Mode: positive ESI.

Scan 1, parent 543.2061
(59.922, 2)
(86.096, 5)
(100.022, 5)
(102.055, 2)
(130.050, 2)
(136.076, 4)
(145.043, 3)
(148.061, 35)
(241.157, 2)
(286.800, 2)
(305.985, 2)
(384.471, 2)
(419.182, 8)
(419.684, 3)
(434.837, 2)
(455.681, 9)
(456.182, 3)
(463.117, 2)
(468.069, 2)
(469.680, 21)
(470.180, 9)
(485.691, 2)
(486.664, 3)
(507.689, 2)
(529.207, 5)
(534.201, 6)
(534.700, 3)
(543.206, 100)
Low-mass fragments fit 148.061 C5H10NO4+, 136.076 C8H10NO+, 130.050 C5H8NO3+, 102.055 C4H8NO2+, 86.096 C5H12N+. CE 15.

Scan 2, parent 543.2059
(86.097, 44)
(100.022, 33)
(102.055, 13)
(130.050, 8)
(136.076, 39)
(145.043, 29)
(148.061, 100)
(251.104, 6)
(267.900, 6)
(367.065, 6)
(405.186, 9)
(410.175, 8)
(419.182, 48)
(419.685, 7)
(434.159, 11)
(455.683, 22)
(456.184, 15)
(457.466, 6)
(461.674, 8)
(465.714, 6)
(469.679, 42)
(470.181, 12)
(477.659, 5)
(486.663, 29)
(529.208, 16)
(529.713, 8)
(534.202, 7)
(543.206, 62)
Low-mass fragments fit 148.061 C5H10NO4+, 136.076 C8H10NO+, 130.050 C5H8NO3+, 102.055 C4H8NO2+, 86.097 C5H12N+. CE 20.

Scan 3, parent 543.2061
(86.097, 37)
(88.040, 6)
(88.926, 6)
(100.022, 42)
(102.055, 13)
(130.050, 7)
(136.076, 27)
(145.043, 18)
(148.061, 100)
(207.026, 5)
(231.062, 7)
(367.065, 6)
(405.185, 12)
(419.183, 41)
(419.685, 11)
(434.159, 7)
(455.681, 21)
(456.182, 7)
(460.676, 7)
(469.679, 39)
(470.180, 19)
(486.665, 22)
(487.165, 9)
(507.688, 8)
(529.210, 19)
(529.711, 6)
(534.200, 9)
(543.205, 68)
Low-mass fragments fit 148.061 C5H10NO4+, 136.076 C8H10NO+, 130.050 C5H8NO3+, 102.055 C4H8NO2+, 88.040 C3H6NO2+, 86.097 C5H12N+. CE 20.

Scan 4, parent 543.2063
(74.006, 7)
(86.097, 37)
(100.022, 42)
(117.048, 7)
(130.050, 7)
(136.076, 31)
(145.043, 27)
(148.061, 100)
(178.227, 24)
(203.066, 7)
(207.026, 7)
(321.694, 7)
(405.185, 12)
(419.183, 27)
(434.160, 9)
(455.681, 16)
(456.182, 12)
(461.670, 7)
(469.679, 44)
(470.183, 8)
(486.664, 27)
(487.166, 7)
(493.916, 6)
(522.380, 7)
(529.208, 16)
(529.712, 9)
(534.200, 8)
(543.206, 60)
Low-mass fragments fit 148.061 C5H10NO4+, 136.076 C8H10NO+, 130.050 C5H8NO3+, 86.097 C5H12N+. CE 20.

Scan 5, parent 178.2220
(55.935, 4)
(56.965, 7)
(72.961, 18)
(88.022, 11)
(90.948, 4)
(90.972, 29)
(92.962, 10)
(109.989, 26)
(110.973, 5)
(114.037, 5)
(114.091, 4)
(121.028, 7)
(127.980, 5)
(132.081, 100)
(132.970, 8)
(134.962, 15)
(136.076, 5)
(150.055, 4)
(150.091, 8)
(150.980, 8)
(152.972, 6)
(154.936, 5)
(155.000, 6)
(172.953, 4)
Unassigned. CE 25.

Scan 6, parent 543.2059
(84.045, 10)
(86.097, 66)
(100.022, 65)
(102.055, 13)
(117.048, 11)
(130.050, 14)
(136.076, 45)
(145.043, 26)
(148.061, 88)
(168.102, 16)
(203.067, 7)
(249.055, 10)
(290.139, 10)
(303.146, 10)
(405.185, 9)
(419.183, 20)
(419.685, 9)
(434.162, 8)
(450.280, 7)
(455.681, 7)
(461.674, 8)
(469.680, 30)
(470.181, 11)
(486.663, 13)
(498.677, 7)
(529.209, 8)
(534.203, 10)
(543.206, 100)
Low-mass fragments fit 168.102 C9H14NO2+, 148.061 C5H10NO4+, 136.076 C8H10NO+, 130.050 C5H8NO3+, 102.055 C4H8NO2+, 86.097 C5H12N+, 84.045 C4H6NO+. CE 25.

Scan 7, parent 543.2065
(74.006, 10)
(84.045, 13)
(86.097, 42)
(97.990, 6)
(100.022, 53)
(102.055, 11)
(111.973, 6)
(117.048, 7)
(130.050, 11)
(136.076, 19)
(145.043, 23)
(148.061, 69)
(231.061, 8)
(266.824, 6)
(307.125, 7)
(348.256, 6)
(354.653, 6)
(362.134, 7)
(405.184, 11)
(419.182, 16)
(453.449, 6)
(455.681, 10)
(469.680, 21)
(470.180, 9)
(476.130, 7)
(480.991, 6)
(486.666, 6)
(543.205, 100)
Low-mass fragments fit 148.061 C5H10NO4+, 136.076 C8H10NO+, 130.050 C5H8NO3+, 102.055 C4H8NO2+, 86.097 C5H12N+, 84.045 C4H6NO+. Formula candidates: C30H31N4O4S+, score 0.09. CE 25.

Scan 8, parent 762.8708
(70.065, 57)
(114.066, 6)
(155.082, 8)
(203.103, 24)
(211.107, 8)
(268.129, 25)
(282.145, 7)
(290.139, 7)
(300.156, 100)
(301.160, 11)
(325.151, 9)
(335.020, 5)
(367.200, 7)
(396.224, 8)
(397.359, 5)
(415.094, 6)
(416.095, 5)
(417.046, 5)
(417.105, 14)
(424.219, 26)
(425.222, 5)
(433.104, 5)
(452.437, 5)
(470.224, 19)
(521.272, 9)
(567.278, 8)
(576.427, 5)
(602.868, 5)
Low-mass fragments fit 155.082 C7H11N2O2+, 114.066 C4H8N3O+, 70.065 C4H8N+. CE 25.

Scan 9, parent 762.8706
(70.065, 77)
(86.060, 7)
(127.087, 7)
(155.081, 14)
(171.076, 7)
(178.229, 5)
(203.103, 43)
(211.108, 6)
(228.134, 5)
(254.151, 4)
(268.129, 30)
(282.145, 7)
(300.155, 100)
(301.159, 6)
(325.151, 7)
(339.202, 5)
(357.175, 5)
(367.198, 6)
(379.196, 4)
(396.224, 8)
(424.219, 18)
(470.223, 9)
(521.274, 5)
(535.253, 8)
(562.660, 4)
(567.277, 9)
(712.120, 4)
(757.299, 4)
Low-mass fragments fit 171.076 C7H11N2O3+, 127.087 C6H11N2O+, 86.060 C4H8NO+, 70.065 C4H8N+. CE 30.

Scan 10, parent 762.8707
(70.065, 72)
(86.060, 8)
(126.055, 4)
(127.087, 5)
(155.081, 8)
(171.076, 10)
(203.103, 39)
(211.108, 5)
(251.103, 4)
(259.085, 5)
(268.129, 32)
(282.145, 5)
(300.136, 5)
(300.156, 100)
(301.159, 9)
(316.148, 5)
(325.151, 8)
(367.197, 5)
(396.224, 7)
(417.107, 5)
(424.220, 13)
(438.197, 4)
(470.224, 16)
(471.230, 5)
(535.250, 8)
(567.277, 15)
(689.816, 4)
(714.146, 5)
Low-mass fragments fit 171.076 C7H11N2O3+, 155.081 C7H11N2O2+, 127.087 C6H11N2O+, 86.060 C4H8NO+, 70.065 C4H8N+. CE 30.

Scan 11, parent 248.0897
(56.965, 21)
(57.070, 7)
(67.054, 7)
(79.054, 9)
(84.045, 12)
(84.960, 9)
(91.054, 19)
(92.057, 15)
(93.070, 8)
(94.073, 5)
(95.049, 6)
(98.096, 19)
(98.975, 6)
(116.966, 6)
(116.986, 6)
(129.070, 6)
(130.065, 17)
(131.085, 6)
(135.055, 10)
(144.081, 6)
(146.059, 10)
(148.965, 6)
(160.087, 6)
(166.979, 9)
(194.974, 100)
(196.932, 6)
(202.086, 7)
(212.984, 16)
Best ion formula, uncertain: C11H15NNaO4+. This scan alone may not settle the call. Some main peaks are unassigned, so the spectrum may be mixed. CE 50.

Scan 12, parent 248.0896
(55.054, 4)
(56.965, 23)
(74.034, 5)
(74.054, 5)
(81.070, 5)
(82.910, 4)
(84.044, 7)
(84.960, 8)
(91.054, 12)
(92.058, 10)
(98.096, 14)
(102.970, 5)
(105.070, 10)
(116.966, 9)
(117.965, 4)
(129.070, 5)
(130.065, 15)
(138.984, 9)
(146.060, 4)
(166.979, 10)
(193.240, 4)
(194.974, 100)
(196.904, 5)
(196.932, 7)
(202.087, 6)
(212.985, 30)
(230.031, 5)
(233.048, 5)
Best ion formula, uncertain: C11H15NNaO4+. This scan alone may not settle the call. Some main peaks are unassigned, so the spectrum may be mixed. CE 50.

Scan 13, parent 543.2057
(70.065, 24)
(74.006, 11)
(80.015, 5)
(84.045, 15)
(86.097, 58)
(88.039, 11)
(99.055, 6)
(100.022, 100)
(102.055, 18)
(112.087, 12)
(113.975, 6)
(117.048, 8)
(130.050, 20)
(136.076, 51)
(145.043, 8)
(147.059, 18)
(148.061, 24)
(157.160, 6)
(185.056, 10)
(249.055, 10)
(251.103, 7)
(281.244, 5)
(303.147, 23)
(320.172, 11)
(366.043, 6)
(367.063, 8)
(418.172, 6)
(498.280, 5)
Low-mass fragments fit 148.061 C5H10NO4+, 136.076 C8H10NO+, 130.050 C5H8NO3+, 112.087 C5H10N3+, 102.055 C4H8NO2+, 99.055 C4H7N2O+, 88.039 C3H6NO2+, 86.097 C5H12N+, 84.045 C4H6NO+, 70.065 C4H8N+. CE 40.

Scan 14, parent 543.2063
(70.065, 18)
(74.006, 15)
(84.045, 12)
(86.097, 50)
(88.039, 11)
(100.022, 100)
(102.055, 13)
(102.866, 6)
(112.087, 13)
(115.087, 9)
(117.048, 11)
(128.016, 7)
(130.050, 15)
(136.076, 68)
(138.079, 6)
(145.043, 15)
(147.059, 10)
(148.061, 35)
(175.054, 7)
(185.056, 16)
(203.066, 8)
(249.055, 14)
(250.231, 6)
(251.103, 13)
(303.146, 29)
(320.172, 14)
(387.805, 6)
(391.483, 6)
Low-mass fragments fit 148.061 C5H10NO4+, 136.076 C8H10NO+, 130.050 C5H8NO3+, 115.087 C5H11N2O+, 112.087 C5H10N3+, 102.055 C4H8NO2+, 88.039 C3H6NO2+, 86.097 C5H12N+, 84.045 C4H6NO+, 70.065 C4H8N+. Formula candidates: C30H31N4O4S+, score 0.19. CE 40.

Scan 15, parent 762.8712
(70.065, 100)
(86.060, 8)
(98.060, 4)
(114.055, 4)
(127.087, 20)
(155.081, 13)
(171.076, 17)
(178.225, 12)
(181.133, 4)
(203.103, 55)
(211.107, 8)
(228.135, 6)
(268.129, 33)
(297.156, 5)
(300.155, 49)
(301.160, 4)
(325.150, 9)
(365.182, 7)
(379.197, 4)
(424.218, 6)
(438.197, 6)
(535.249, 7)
Low-mass fragments fit 171.076 C7H11N2O3+, 127.087 C6H11N2O+, 86.060 C4H8NO+, 70.065 C4H8N+. CE 40.

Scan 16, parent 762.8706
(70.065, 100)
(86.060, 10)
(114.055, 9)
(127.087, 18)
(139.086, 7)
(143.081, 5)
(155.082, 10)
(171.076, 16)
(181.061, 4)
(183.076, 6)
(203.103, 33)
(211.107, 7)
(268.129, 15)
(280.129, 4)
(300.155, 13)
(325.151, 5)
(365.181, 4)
Low-mass fragments fit 171.076 C7H11N2O3+, 155.082 C7H11N2O2+, 143.081 C6H11N2O2+, 139.086 C7H11N2O+, 127.087 C6H11N2O+, 114.055 C5H8NO2+, 86.060 C4H8NO+, 70.065 C4H8N+. CE 50.

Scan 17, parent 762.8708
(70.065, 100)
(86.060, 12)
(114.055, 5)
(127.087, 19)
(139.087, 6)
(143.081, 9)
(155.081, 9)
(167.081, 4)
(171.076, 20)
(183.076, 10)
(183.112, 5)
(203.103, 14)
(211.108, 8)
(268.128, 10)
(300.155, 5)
Low-mass fragments fit 171.076 C7H11N2O3+, 155.081 C7H11N2O2+, 143.081 C6H11N2O2+, 139.087 C7H11N2O+, 127.087 C6H11N2O+, 86.060 C4H8NO+, 70.065 C4H8N+. CE 60.

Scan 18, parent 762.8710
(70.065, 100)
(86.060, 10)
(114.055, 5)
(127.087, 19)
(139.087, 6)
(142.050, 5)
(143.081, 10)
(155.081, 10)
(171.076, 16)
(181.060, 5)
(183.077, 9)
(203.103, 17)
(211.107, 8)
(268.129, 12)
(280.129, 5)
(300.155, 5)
Low-mass fragments fit 171.076 C7H11N2O3+, 155.081 C7H11N2O2+, 143.081 C6H11N2O2+, 139.087 C7H11N2O+, 127.087 C6H11N2O+, 86.060 C4H8NO+, 70.065 C4H8N+. CE 60.

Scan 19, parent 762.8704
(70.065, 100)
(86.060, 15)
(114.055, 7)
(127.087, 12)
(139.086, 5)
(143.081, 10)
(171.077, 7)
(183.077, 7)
Low-mass fragments fit 171.077 C7H11N2O3+, 143.081 C6H11N2O2+, 127.087 C6H11N2O+, 114.055 C5H8NO2+, 86.060 C4H8NO+, 70.065 C4H8N+. CE 80.

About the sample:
Species named by the depositors: Homo sapiens
Dataset: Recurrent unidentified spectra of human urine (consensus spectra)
